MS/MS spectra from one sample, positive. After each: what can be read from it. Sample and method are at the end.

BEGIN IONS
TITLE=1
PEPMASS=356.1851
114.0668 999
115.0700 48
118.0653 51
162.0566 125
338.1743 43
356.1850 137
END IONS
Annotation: Tentative composition C21H26NO4+. (p = 0.70). Retention 159 s.
Fragment ions: 118.0653 C8H8N+; 338.1743 C21H24NO3+; 356.1850 precursor

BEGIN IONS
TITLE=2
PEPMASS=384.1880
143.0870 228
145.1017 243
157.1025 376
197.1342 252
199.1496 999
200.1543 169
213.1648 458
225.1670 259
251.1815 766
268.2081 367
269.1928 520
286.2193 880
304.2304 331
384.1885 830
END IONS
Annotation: Neutral losses: SO3 to 304.2304. Candidate ion formulas, none certain: C19H31ClN3OS+ 0.20. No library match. Retention 161 s.

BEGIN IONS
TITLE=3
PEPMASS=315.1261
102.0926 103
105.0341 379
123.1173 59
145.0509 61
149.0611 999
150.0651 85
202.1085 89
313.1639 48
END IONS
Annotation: [M+H]+ of C18H18O5, probably Diethylene glycol dibenzoate, O=C(OCCOCCOC(=O)c1ccccc1)c1ccccc1. (p = 0.84). Retention 164 s.
Structure candidates for C18H18O5 [M+H]+, most likely first: 84% Diethylene glycol dibenzoate, O=C(OCCOCCOC(=O)c1ccccc1)c1ccccc1; 16% something else
Fragment ions: 105.0341 C7H5O+ benzoyl; 145.0509 C6H9O4+; 149.0611 C9H9O2+ (*CCOC(=O)c1ccccc1)

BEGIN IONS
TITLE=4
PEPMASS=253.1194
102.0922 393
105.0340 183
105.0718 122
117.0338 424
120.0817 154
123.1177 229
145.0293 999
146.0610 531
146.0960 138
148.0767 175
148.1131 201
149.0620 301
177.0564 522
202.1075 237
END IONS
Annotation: Tentative composition C12H17N2O4+. This scan alone may not settle the call. (p = 0.75). Retention 165 s.
Fragment ions: 102.0922 C5H12NO+; 105.0340 C7H5O+; 117.0338 C8H5O+; 120.0817 C8H10N+; 123.1177 C9H15+; 145.0293 C9H5O2+; 146.0610 C9H8NO+; 146.0960 C10H12N+; 148.0767 C9H10NO+; 148.1131 C10H14N+

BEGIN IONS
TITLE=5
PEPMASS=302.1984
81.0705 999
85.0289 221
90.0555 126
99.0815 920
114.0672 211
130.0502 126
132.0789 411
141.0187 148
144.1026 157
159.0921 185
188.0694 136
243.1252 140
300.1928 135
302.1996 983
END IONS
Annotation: Neutral losses: C3H9N to 243.1252. By mass alone: 90.0555 C3H8NO2+, 85.0289 C4H5O2+, 81.0705 C6H9+. Candidate ion formulas, none certain: C15H28NO5+ 0.12. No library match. Retention 165 s.

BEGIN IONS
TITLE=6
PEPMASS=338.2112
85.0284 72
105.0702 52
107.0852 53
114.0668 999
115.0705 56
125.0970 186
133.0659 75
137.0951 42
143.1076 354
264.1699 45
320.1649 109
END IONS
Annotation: Tentative composition C22H28NO2+. (p = 0.56). Retention 166 s.
Fragment ions: 85.0284 C4H5O2+; 105.0702 C8H9+; 107.0852 C8H11+; 125.0970 C8H13O+; 133.0659 C9H9O+; 137.0951 C9H13O+; 143.1076 C8H15O2+

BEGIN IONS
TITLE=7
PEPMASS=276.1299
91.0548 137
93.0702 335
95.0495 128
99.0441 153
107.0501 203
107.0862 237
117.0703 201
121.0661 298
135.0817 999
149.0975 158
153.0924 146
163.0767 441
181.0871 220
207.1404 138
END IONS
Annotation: Tentative composition C12H22NO4S+. (p = 0.66). Retention 167 s.
Fragment ions: 91.0548 C7H7+; 93.0702 C7H9+; 95.0495 C6H7O+; 99.0441 C5H7O2+; 107.0501 C7H7O+; 107.0862 C8H11+; 117.0703 C9H9+; 121.0661 C8H9O+; 135.0817 C9H11O+; 153.0924 C9H13O2+

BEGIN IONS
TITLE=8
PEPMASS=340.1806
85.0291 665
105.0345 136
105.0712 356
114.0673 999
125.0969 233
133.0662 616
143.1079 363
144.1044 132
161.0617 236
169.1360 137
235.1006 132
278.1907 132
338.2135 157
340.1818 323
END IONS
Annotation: By mass alone: 143.1079 C8H15O2+, 85.0291 C4H5O2+. Formula: undetermined. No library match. Retention 171 s.

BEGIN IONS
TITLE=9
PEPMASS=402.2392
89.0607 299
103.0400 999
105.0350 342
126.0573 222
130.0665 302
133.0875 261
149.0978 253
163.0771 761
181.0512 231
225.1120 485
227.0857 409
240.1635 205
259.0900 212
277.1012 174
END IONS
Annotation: By mass alone: 89.0607 C4H9O2+. Formula: undetermined. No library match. Retention 172 s.

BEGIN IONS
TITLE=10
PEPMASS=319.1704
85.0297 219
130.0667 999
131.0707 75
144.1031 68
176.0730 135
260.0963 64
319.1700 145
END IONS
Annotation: By mass alone: 144.1031 C7H14NO2+, 85.0297 C4H5O2+. Formula: undetermined. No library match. Retention 174 s.

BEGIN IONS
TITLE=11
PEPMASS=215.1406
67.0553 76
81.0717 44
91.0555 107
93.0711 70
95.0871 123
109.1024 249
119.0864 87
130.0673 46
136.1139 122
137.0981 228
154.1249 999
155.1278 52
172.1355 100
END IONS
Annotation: The ion is C10H19N2O3+. This scan alone may not settle the call. Much of the strong signal is not assigned to this ion. Retention 174 s.

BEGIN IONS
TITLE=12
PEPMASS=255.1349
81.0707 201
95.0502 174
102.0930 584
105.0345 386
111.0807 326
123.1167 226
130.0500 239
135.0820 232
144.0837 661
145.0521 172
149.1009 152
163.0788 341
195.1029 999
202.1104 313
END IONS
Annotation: By mass alone: 81.0707 C6H9+. Formula: undetermined. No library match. Retention 176 s.

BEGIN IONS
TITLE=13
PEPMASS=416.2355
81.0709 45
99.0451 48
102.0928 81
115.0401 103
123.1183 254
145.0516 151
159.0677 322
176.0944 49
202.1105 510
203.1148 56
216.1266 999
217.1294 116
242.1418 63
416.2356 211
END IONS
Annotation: By mass alone: 123.1183 C9H15+, 102.0928 C5H12NO+. Formula: undetermined. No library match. Retention 177 s.

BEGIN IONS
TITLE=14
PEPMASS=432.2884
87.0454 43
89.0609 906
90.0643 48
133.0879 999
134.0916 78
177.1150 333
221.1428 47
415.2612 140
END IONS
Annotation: Neutral losses: NH3 to 415.2612. By mass alone: 89.0609 C4H9O2+. Formula: undetermined. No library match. Retention 178 s.

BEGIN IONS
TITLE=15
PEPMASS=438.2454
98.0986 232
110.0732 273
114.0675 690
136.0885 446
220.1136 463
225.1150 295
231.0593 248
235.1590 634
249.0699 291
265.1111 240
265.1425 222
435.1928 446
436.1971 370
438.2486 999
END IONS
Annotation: Formula: undetermined. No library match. Retention 181 s.

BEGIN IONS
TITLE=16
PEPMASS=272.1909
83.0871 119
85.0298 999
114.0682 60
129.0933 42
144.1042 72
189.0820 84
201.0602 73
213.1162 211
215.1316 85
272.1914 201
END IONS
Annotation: Neutral losses: C3H9N to 213.1162. By mass alone: 83.0871 C6H11+. Formula: undetermined. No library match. Retention 181 s.

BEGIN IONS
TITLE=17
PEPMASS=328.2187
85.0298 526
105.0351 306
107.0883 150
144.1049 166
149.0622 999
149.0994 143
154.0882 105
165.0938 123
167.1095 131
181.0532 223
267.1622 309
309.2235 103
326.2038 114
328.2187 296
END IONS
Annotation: By mass alone: 85.0298 C4H5O2+. Formula: undetermined. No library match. Retention 184 s.

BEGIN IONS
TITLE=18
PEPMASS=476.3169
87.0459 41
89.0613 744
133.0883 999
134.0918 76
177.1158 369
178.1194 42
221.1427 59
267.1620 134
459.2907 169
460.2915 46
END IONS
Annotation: Neutral losses: NH3 to 459.2907. By mass alone: 89.0613 C4H9O2+. Formula: undetermined. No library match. Retention 185 s.

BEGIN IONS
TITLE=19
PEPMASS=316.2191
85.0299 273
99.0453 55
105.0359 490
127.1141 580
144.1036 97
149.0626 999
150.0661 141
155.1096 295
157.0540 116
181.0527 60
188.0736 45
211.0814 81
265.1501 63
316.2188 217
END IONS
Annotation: By mass alone: 99.0453 C5H7O2+, 85.0299 C4H5O2+. Formula: undetermined. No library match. Retention 188 s.

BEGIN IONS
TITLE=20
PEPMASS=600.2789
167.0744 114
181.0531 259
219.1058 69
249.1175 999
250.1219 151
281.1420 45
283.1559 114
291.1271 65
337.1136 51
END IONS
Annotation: Candidate ion formulas, none certain: C32H42NO10+ 0.12. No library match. Retention 189 s.

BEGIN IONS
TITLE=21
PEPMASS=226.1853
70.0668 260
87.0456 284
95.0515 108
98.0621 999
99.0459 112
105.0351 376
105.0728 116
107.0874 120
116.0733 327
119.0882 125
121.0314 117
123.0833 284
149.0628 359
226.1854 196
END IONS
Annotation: Formula: undetermined. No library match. Retention 189 s.

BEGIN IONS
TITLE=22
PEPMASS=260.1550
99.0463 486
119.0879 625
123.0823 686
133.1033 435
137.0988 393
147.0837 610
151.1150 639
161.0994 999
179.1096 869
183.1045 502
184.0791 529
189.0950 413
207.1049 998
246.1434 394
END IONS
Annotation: Formula: undetermined. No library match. Retention 190 s.

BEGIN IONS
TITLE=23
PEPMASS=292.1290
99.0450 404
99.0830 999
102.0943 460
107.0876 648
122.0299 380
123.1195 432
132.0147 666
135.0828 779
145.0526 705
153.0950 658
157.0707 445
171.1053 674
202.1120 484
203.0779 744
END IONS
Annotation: Formula: undetermined. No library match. Retention 191 s.

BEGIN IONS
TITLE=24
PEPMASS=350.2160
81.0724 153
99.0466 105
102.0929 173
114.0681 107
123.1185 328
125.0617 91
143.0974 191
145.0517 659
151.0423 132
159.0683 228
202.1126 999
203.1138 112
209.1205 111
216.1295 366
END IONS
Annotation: By mass alone: 102.0929 C5H12NO+. Formula: undetermined. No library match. Retention 192 s.

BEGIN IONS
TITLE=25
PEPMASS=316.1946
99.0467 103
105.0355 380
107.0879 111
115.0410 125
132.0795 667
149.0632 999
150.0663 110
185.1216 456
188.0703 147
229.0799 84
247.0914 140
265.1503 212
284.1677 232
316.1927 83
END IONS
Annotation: Neutral losses: CH4O to 284.1677. Candidate ion formulas, none certain: C16H30NO3S+ 0.47. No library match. Retention 193 s.

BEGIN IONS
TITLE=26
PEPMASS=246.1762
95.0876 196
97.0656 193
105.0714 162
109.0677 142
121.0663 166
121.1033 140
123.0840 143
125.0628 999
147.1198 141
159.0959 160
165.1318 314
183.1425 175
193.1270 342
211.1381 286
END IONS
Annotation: Neutral losses: H2O + NH3 to 211.1381. Formula: undetermined. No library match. Retention 194 s.

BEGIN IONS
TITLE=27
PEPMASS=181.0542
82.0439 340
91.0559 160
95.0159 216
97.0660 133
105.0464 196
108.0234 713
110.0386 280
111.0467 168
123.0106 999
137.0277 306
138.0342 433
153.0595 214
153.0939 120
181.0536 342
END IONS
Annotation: Likely calcium adduct ion: CaC8H13O2+. (p = 0.55). Retention 196 s.

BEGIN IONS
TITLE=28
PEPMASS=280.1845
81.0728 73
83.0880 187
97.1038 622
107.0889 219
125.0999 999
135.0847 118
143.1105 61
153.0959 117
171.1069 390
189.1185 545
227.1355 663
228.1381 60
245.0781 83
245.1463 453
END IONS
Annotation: Neutral losses: H2O + NH3 to 245.1463, C3H9NO2 to 189.1185. Formula: undetermined. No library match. Retention 205 s.

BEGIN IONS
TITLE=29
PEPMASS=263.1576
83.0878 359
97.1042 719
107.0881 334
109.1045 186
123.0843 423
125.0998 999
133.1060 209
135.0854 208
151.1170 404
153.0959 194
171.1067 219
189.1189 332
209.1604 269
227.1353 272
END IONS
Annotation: Neutral losses: 2 H2O to 227.1353. Formula: undetermined. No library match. Retention 206 s.

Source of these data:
Organism or sample type: Homo sapiens
MS platform: impact
Sample metadata: extract: methanol-water (1:1); method: C18 reverse phase, positive ESI, Bruker Maxis Impact; material: feces; clinical group: type 1 diabetes
Project: SEED Grants - - Fecal
Keywords: GNPS, SEED Grants, Metabolomics, Fecal
